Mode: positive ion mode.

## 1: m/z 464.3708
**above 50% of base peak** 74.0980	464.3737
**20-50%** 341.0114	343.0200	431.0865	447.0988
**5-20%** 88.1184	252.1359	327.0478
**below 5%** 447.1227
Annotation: Tentative composition C28H50NO4+. A better scan would help confirm this. Some main peaks are unassigned, so the spectrum may be mixed. Retention time: 663 s.

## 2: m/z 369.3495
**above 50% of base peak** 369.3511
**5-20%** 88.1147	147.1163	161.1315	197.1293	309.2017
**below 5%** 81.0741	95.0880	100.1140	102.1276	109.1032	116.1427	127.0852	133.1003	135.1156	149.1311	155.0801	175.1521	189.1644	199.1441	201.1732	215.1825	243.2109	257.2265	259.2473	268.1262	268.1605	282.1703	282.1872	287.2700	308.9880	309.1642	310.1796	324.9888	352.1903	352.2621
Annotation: Tentative composition C27H45+. Retention time: 820 s.

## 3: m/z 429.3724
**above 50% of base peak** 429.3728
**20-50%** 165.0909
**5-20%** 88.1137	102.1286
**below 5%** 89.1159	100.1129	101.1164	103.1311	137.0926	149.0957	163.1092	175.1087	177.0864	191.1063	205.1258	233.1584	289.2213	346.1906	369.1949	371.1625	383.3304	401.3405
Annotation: The ion is C29H49O2+. A better scan would help confirm this. Retention time: 695 s.

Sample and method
Species: Homo sapiens
Sample metadata: material: plasma; clinical group: scleroderma, high risk, normal pulmonary pressures; method: reversed-phase LC-MS, positive mode, QTOF; treatment: rest
Data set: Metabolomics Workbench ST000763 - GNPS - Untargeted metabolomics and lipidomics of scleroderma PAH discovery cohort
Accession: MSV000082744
